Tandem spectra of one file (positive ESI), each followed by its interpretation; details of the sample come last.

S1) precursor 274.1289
strong (>30%): 274.1285 [precursor] 256.1178 [C12H18NO5+ (loss of H2O)] 101.0597 [C5H9O2+] 115.0866 86.0965 [C5H12N+] 196.0968 [C10H14NO3+ (loss of C2H6O3)]
medium (5-30%): 238.1074 [C12H16NO4+ (loss of 2 H2O)] 143.0819 156.1021 [C8H14NO2+] 84.0809 [C5H10N+] 132.1019 [C6H14NO2+] 72.0811 [C4H10N+] 232.1177 [C10H18NO5+ (loss of C2H2O)] 55.0548 [C4H7+] 179.1182 150.0914 [C9H12NO+] 156.0656 [C7H10NO3+] 70.0654 [C4H8N+]
ID: Tentative composition C12H20NO6+. tR 52 s.

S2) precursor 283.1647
strong (>30%): 283.1649 [precursor]
medium (5-30%): 183.1129 [C9H15N2O2+] 83.0605 [C4H7N2+] 101.0597 [C5H9O2+]
weak (<5%): 55.0547 [C4H7+] 83.0496 [C5H7O+] 140.0706 [C7H10NO2+] 266.1862 81.0336 [C5H5O+] 184.1165 84.0809 124.0870 59.0496 142.0975 165.1019 70.0654
ID: Tentative composition C14H23N2O4+. tR 46 s.
Possible structures for C14H23N2O4 [M]+ (probability): Cc1n(CCCCC(=O)O)cc[n+]1CCCCC(=O)O (in silico): 0.16; not listed: 0.84

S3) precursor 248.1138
strong (>30%): 248.1131 [precursor]
medium (5-30%): 230.1031 [C11H12N5O+ (loss of H2O)] 85.0648 [C5H9O+] 184.1334
weak (<5%): 86.0965 100.0757 [C5H10NO+] 130.0411 215.0803 [C10H9N5O+•] 84.0809 [C5H10N+] 230.1374 112.0758 [C6H10NO+] 156.1019 231.1125 [C11H13N5O+•] 217.0956 [C10H11N5O+•] 70.0655 [C4H8N+] 134.0809 130.0864 123.0679 [C7H9NO+•]
ID: Ion C11H14N5O2+, likely [M+H]+ of C11H13N5O2; structure open. This scan alone may not settle the call. tR 47 s.
Possible structures for C11H13N5O2 [M+H]+ (probability): Nc1nc2c(ncn2C2C=CC(CO)C2)c(=O)[nH]1: 0.20; Nc1nc2c(ncn2C2CC=C(CO)C2)c(=O)[nH]1: 0.07; Nc1nc2c(ncn2C(O)C2C=CCC2)c(=O)[nH]1: 0.06; Nc1nc2c(ncn2C2CC=CC2CO)c(=O)[nH]1: 0.04; not listed: 0.63

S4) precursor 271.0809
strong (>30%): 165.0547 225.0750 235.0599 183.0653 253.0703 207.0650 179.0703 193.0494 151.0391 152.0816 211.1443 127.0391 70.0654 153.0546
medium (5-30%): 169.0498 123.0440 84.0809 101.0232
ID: Mass differences fit H2O to 253.0703, 2 H2O to 235.0599, CH2O2 to 225.0750, CH2O2 + H2O to 207.0650. By mass alone: 152.0816 C7H10N3O+, 127.0391 C6H7O3+, 101.0232 C4H5O3+, 84.0809 C5H10N+, 70.0654 C4H8N+. Commonly read as 84.0809 (lysine or pipecolate immonium), 70.0654 (proline immonium), though other structures fit. tR 45 s.

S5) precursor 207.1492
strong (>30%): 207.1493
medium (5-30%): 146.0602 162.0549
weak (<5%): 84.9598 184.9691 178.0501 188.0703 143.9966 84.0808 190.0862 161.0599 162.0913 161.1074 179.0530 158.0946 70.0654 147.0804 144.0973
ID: Tentative composition C12H19N2O+. This spectrum alone may not be enough to confirm it. tR 44 s.

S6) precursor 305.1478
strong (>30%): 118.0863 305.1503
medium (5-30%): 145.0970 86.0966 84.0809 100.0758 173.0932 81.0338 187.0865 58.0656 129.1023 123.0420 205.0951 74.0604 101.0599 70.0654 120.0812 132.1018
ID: Formula candidates: C16H21N2O4+, score 0.51. If right, neutral C16H20N2O4, [M+H]+. Assuming C16H21N2O4+: main product ions: 187.0865 C11H11N2O+, 145.0970 C6H13N2O2+, 132.1018 C6H14NO2+, 129.1023 C6H13N2O+, 120.0812 C8H10N+, 118.0863 C5H12NO2+, 101.0599 C5H9O2+, 100.0758 C5H10NO+, 86.0966 C5H12N+, 84.0809 C5H10N+, 81.0338 C5H5O+, 74.0604 C3H8NO+, 70.0654 C4H8N+, 58.0656 C3H8N+. tR 54 s.

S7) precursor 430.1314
strong (>30%): 398.1061 [C15H21NNaO10+ (loss of CH4O)] 187.1803 295.0785 [C12H16NaO7+] 86.0966 [C5H12N+] 70.0656 [C4H8N+] 84.0811 [C5H10N+]
medium (5-30%): 380.0956 294.0946 [C12H17NNaO6+] 175.1227 130.0862 [C6H12NO2+] 227.0521 [C8H12NaO6+] 386.1421 [C15H25NNaO9+ (loss of CO2)] 116.0708 [C5H10NO2+] 356.0966 129.1024 312.1049 [C12H19NNaO7+] 276.0845 [C12H15NNaO5+] 84.0447 [C4H6NO+]
ID: Ion C16H25NNaO11+, likely [M+Na]+ of C16H25NO11; structure open. Class: Organooxygen compounds. Another ion of the same compound would help confirm this. tR 52 s.

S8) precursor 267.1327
strong (>30%): 267.1340 [precursor] 167.1158 74.0603 [C3H8NO+] 167.0812 [C8H11N2O2+] 166.0864 [C9H12NO2+]
medium (5-30%): 120.0808 [C8H10N+] 101.0597 [C5H9O2+] 96.0443 [C5H6NO+] 221.1290 [C12H17N2O2+ (loss of CH2O2)] 84.0809 [C5H10N+] 72.0811 [C4H10N+] 55.0548 [C4H7+] 112.0870 86.0965 [C5H12N+] 250.1446 70.0656 [C4H8N+] 125.0713 [C6H9N2O+] 56.0501 [C3H6N+]
ID: Composition C13H19N2O4+; not identified further. Class: Carboxylic acids and derivatives. tR 51 s.

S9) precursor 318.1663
strong (>30%): 159.0766 [C6H11N2O3+] 141.0658 [C6H9N2O2+] 86.0966 [C5H12N+] 187.0715 [C7H11N2O4+] 132.1020 [C6H14NO2+] 173.1285 [C8H17N2O2+]
medium (5-30%): 102.0551 [C4H8NO2+] 301.1169 84.0446 [C4H6NO+] 124.0395 [C6H6NO2+] 72.0811 [C4H10N+] 84.0809 [C5H10N+] 201.1228 [C9H17N2O3+] 70.0654 [C4H8N+] 211.0872 96.0445 [C5H6NO+] 300.1284 116.0708 [C5H10NO2+]
ID: Tentatively Gly-Glu-Leu, CC(C)CC(NC(=O)C(CCC(=O)O)NC(=O)CN)C(=O)O or a related isomer (C13H23N3O6, [M+H]+). Class: Carboxylic acids and derivatives. tR 45 s.
Possible structures for C13H23N3O6 [M+H]+ (probability): Gly-Glu-Leu, CC(C)CC(NC(=O)C(CCC(=O)O)NC(=O)CN)C(=O)O: 0.33; Gly-Glu-Ile, CCC(C)C(NC(=O)C(CCC(=O)O)NC(=O)CN)C(=O)O: 0.09; not listed: 0.58

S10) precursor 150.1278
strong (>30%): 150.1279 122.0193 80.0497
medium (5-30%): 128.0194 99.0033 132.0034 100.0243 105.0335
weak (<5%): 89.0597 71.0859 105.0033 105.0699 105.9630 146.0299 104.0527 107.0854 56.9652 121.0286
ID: Tentative composition C10H16N+. tR 50 s.

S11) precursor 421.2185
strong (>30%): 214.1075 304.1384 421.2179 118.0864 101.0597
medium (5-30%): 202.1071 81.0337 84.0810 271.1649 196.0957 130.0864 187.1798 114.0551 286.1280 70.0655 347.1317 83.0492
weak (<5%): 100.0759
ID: By mass alone: 130.0864 C6H12NO2+, 118.0864 C5H12NO2+, 114.0551 C5H8NO2+, 84.0810 C5H10N+, 83.0492 C5H7O+, 81.0337 C5H5O+, 70.0655 C4H8N+. Formula candidates: C18H33N2O9+, score 0.18. tR 52 s.

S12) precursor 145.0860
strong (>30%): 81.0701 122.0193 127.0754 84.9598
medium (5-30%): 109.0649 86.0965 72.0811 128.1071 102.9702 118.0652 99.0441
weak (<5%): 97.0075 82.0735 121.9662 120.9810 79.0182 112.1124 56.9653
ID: Mass differences fit H2O to 127.0754, 2 H2O to 109.0649, CH2O2 + H2O to 81.0701. By mass alone: 81.0701 C6H9+, 72.0811 C4H10N+. tR 49 s.

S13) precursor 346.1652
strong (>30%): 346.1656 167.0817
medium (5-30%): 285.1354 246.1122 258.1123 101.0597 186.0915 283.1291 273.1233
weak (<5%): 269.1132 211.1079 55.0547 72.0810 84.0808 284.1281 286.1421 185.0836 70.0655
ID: By mass alone: 84.0808 C5H10N+, 72.0810 C4H10N+, 70.0655 C4H8N+, 55.0547 C4H7+. tR 49 s.

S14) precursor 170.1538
strong (>30%): 125.0597 86.0965 [C5H12N+ (loss of C5H8O)] 170.1539 [precursor] 153.0910 89.0710 85.0649 [C5H9O+ (loss of C5H11N)]
medium (5-30%): 69.0702 [C5H9+] 152.0704 72.0447 [C3H6NO+ (loss of C7H14)] 124.0759 57.0703 [C4H9+] 114.0914 [C6H12NO+ (loss of C4H8)] 102.0915 [C5H12NO+ (loss of C5H8)] 97.0648 [C6H9O+ (loss of C4H11N)] 84.0808 [C5H10N+ (loss of C5H10O)] 88.9527 110.0602 111.0439
ID: Composition C10H20NO+; not identified further. tR 53 s.

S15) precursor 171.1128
strong (>30%): 72.0811 [C4H10N+ (loss of C4H5NO2)] 171.1127 [precursor] 148.9771 89.0710 [C3H9N2O+ (loss of C5H6O)] 98.0965 [C6H12N+ (loss of C2H3NO2)] 125.0598 [C7H9O2+ (loss of CH6N2)] 126.0914 [C7H12NO+ (loss of CH3NO)] 143.1180 [C7H15N2O+ (loss of CO)] 97.0648 [C6H9O+ (loss of C2H6N2O)] 72.0447 [C3H6NO+ (loss of C5H9NO)] 124.0757 [C7H10NO+ (loss of CH5NO)]
medium (5-30%): 152.0706 111.0441 [C6H7O2+ (loss of C2H8N2)] 130.9664 153.0548 110.0602 [C6H8NO+ (loss of C2H7NO)] 100.0757 [C5H10NO+ (loss of C3H5NO)] 83.0857 [C6H11+ (loss of C2H4N2O2)]
ID: Ion C8H15N2O2+, likely [M+H]+ of C8H14N2O2; structure open. tR 44 s.
Possible structures for C8H14N2O2 [M+H]+ (probability): 2-methyl-5-propan-2-yl-2,5-dihydropyrazine-3,6-diol, CC1N=C(O)C(C(C)C)N=C1O: 0.48; not listed: 0.52

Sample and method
Organism: Homo sapiens
Mass spectrometer: Q Exactive
Study design: Human stool samples were stored either dry or in buffer to optimise fecal metabolomics sample handling. Paired samples from the same specimens were compared between the two storage conditions, alongside blanks, washes and standard mixes.
Preparation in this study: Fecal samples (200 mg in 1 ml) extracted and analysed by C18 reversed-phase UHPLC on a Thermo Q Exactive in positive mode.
Run details: material: stool; method: C18 RP UHPLC positive, Q Exactive; treatment: stored dry (no buffer)
Data set: Neurogerm Core buffer-stored samples.
Tags: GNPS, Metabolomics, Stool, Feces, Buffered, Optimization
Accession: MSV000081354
